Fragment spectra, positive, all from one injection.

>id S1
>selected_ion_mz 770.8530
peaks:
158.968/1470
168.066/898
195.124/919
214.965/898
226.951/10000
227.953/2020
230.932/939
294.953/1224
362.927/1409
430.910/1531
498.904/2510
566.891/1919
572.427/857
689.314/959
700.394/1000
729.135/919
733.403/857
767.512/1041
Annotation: Likely salt cluster ion: C11H7O18F6Na10+. This scan alone may not settle the call. Elutes at 10.4 min.

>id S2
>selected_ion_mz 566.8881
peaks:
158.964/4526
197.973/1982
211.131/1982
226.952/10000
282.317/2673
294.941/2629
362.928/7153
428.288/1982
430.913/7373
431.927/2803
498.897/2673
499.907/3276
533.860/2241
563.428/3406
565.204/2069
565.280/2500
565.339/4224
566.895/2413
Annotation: Likely inorganic or metal-containing ion. This scan alone may not settle the call. Elutes at 10.3 min.

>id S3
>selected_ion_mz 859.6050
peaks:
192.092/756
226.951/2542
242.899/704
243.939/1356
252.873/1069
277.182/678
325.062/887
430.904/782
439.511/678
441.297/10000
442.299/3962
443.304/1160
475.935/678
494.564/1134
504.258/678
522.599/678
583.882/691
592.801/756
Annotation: Composition C52H84NaO8+; not identified further. This scan alone may not settle the call. Elutes at 10.5 min.

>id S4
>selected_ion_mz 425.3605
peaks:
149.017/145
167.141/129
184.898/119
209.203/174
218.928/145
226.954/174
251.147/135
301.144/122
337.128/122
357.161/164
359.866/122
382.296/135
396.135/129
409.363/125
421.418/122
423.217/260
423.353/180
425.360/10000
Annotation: Composition C24H50NaO4+; not identified further. Another ion of the same compound would help confirm this. Elutes at 10.4 min.

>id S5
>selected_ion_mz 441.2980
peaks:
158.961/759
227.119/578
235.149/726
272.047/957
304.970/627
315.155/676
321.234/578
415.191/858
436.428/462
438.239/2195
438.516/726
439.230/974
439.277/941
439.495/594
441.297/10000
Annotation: Ion formula probably C26H42NaO4+. This scan alone may not settle the call. Elutes at 10.4 min.

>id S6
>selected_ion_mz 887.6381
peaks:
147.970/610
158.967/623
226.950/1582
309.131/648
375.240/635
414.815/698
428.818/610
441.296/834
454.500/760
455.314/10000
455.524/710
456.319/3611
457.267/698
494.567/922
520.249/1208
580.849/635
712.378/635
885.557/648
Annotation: Ion formula probably C54H88NaO8+. This scan alone may not settle the call. Elutes at 10.9 min.
Fragment ions: 457.267: C29H38NaO3+

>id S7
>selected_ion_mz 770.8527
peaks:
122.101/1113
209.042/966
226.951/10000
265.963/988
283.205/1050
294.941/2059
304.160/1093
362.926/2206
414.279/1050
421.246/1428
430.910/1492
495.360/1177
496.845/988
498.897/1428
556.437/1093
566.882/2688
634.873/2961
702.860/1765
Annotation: Likely salt cluster ion: C11H7O18F6Na10+. This scan alone may not settle the call. Elutes at 10.9 min.

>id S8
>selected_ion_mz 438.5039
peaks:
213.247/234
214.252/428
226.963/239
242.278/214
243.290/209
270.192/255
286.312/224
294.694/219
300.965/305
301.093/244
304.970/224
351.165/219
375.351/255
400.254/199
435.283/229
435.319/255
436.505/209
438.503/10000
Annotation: Ion formula probably C30H64N+. Elutes at 10.7 min.

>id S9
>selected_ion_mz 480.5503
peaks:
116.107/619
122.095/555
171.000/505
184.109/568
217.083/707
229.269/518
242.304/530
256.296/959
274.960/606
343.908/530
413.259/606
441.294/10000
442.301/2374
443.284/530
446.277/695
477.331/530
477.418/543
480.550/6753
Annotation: Ion formula probably C33H70N+. This scan alone may not settle the call. Much of the strong signal is not assigned to this ion. Elutes at 10.5 min.

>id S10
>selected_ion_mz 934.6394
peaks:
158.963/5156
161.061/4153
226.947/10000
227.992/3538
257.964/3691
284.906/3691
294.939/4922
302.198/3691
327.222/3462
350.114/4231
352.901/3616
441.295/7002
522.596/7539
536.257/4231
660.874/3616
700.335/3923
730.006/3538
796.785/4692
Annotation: Ion formula probably C56H88NO10+. Another ion of the same compound would help confirm this. Much of the strong signal is not assigned to this ion. Elutes at 10.7 min.

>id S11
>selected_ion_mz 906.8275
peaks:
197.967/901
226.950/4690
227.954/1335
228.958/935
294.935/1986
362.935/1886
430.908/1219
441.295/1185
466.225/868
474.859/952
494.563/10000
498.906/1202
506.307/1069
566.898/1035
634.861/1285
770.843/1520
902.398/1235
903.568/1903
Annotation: Likely salt cluster ion: C13H13O26Na14+. This scan alone may not settle the call. Elutes at 10.7 min.

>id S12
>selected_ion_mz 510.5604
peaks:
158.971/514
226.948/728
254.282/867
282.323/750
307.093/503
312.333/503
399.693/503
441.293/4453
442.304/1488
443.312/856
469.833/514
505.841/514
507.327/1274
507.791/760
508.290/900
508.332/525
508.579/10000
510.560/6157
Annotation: Ion formula probably C34H72NO+. This scan alone may not settle the call. Much of the strong signal is not assigned to this ion. Elutes at 10.6 min.

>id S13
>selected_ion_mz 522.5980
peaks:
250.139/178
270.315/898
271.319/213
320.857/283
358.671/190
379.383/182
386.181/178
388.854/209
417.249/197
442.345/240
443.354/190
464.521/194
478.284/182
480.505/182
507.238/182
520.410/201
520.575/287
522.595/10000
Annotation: Ion formula probably C36H76N+. Elutes at 10.7 min.

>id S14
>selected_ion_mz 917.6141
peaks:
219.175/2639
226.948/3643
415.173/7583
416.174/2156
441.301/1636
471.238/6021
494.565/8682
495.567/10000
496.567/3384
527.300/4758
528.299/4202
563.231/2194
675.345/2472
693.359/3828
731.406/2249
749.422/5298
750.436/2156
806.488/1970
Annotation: Ion formula probably C56H85O10+. This scan alone may not settle the call. Elutes at 10.7 min.
Fragment ions: 219.175: C15H23O+ | 471.238: C27H35O7+ | 527.300: C31H43O7+ | 563.231: C32H35O9+ | 675.345: C40H51O9+ | 693.359: C40H53O10+ | 749.422: C44H61O10+

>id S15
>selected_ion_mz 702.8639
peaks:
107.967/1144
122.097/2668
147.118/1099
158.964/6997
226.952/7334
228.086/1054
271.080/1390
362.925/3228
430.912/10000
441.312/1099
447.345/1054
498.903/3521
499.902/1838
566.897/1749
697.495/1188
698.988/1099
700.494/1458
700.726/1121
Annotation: Likely salt cluster ion: C10H6O16F6Na9+. This scan alone may not settle the call. Elutes at 10.9 min.

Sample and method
Source: Cyanobacteria
MS platform: maXis
Preparation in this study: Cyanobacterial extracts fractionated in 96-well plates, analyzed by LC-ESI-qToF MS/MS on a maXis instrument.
Run details: method: LC-ESI-qToF MS/MS, maXis
Data set: Cyanobacteria
